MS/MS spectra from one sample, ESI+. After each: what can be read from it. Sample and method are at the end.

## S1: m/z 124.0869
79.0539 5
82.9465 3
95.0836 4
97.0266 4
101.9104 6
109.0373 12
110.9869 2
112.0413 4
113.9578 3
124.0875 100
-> Ion formula probably C6H10N3+. Observed at 367 s.

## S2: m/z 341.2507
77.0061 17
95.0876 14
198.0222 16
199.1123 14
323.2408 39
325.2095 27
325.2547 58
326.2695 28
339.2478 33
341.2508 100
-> Precursor loses H2O to 323.2408. Observed at 251 s.

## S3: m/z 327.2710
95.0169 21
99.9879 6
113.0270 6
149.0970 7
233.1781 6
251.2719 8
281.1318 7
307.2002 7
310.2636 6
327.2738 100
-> Low-mass fragments fit 149.0970 C10H13O+. Observed at 309 s.

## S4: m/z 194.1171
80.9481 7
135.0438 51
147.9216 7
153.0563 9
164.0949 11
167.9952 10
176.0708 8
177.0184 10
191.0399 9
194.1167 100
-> Ion formula probably C11H16NO2+. Observed at 372 s.

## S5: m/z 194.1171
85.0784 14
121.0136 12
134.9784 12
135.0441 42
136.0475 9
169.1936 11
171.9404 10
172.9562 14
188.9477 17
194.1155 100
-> Ion formula probably C11H16NO2+. Observed at 371 s.

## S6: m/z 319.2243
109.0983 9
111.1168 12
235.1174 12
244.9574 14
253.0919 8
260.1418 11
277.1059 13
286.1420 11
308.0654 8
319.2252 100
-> Ion formula C18H32NaO3+; adduct and structure open. Another ion of the same compound would help confirm this. Observed at 267 s.

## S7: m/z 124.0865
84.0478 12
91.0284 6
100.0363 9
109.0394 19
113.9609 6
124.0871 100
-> Ion formula probably C6H10N3+. A better scan would help confirm this. Observed at 400 s.

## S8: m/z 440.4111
89.0480 4
123.1083 4
283.2704 18
284.2654 4
300.2920 10
340.3178 51 C21H42NO2+
341.3205 7
373.1224 4
377.7808 5
440.4083 100 C27H54NO3+ (precursor)
-> Ion formula probably C27H54NO3+. A better scan would help confirm this. Confidence 0.80. Observed at 330 s.

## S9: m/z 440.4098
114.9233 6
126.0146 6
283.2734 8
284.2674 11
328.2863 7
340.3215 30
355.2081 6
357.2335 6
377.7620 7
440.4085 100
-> Ion formula probably C27H54NO3+. Observed at 333 s.

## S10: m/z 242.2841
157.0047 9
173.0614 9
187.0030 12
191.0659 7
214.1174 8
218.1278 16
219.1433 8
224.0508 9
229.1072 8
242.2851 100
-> Ion formula probably C16H36N+. Observed at 278 s.

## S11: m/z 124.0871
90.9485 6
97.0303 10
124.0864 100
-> Ion formula C6H10N3+; adduct and structure open. A better scan would help confirm this. Observed at 389 s.

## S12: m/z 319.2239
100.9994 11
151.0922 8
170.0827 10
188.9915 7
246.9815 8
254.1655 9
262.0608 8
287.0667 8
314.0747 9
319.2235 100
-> Ion formula probably C20H31O3+. A better scan would help confirm this. Observed at 330 s.

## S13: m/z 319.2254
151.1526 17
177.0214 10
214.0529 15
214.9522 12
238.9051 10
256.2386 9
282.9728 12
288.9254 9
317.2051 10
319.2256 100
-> Ion formula probably C18H32NaO3+. Another ion of the same compound would help confirm this. Observed at 304 s.

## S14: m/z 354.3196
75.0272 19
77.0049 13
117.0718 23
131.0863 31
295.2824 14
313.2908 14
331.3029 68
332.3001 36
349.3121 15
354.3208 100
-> Low-mass fragments fit 131.0863 C10H11+. Observed at 317 s.

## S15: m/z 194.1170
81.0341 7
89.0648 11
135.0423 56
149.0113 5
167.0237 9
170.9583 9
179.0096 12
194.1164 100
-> Ion formula probably C11H16NO2+. A better scan would help confirm this. Observed at 306 s.

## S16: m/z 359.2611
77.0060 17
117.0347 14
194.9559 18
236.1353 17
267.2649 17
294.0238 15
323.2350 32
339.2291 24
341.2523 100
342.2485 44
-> Ion formula C23H35O3+; adduct and structure open. A better scan would help confirm this. Some main peaks are unassigned, so the spectrum may be mixed. Observed at 250 s.

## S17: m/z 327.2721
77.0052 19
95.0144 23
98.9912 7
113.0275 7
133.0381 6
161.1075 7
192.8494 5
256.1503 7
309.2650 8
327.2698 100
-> Not annotated. Observed at 343 s.

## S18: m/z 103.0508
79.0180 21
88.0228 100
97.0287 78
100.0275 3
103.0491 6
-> Ion formula probably C3H7N2O2+. Some main peaks are unassigned, so the spectrum may be mixed. Observed at 377 s.

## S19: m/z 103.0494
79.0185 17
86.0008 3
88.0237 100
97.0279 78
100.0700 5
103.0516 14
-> Ion formula probably C3H7N2O2+. A better scan would help confirm this. Some main peaks are unassigned, so the spectrum may be mixed. Observed at 386 s.

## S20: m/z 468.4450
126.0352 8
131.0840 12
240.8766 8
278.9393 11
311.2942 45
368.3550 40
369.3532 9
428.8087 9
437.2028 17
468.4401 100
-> Ion formula probably C29H58NO3+. A better scan would help confirm this. Observed at 397 s.

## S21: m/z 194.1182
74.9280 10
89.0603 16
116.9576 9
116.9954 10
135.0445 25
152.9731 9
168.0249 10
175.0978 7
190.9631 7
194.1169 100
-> Ion formula C11H16NO2+; adduct and structure open. A better scan would help confirm this. Observed at 271 s.

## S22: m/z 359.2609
83.0866 15 C6H11+
148.0537 15
187.2272 16
224.2110 12
243.1097 13
268.0658 12
323.2382 27 C23H31O+ (loss of 2 H2O)
324.2462 25
341.2453 100 C23H33O2+ (loss of H2O)
342.2551 32
-> Ion formula probably C23H35O3+. A better scan would help confirm this. Confidence 0.84. Observed at 252 s.

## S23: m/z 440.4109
123.1173 4 C9H15+
196.0152 4
283.2606 24 C18H35O2+
300.2670 4
340.3202 42 C21H42NO2+
341.3216 12
384.3490 4 C23H46NO3+ (loss of C4H8)
388.0954 5
432.2356 6
440.4098 100 C27H54NO3+ (precursor)
-> Ion formula probably C27H54NO3+. A better scan would help confirm this. Confidence 0.80. Observed at 332 s.

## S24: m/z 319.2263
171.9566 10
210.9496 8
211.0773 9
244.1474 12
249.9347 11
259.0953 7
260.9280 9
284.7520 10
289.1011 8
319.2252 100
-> Ion formula probably C20H31O3+. Observed at 329 s.

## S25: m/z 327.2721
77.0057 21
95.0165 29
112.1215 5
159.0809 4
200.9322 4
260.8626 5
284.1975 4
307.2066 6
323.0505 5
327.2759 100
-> Unassigned. Observed at 341 s.

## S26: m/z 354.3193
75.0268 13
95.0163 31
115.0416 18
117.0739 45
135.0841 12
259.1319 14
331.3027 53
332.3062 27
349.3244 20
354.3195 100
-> No confident match or formula. Observed at 287 s.

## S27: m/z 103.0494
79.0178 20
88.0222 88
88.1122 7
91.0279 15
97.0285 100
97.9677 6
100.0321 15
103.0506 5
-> Ion formula probably C3H7N2O2+. A better scan would help confirm this. Some main peaks are unassigned, so the spectrum may be mixed. Observed at 393 s.

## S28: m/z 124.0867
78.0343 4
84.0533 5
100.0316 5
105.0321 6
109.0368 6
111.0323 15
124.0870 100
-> Ion formula probably C6H10N3+. A better scan would help confirm this. Observed at 399 s.

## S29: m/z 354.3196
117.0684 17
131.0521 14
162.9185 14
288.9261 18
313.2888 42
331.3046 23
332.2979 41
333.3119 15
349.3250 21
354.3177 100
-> No annotation. Observed at 319 s.

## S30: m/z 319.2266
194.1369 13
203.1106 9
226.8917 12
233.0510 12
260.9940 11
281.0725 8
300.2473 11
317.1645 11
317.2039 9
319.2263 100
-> Ion formula probably C20H31O3+. Another ion of the same compound would help confirm this. Observed at 261 s.

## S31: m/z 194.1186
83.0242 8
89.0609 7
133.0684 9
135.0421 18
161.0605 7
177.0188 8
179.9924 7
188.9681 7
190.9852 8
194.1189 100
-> Ion formula probably C11H16NO2+. A better scan would help confirm this. Observed at 270 s.

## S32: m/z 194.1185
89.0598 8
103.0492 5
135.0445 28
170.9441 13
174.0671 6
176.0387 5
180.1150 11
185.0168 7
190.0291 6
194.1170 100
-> Ion formula probably C11H16NO2+. A better scan would help confirm this. Observed at 303 s.

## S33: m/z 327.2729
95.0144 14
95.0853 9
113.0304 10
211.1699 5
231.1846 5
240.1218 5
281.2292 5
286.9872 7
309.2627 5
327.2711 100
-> Precursor loses H2O to 309.2627, C2H6O to 281.2292. Low-mass fragments fit 95.0853 C7H11+. Observed at 340 s.

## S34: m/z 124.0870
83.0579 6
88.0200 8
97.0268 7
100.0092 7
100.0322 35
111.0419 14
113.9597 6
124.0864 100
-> Ion formula probably C6H10N3+. A better scan would help confirm this. Observed at 335 s.

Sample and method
MS platform: maXis
Run type: blank
Study: CalTech murine model autism study
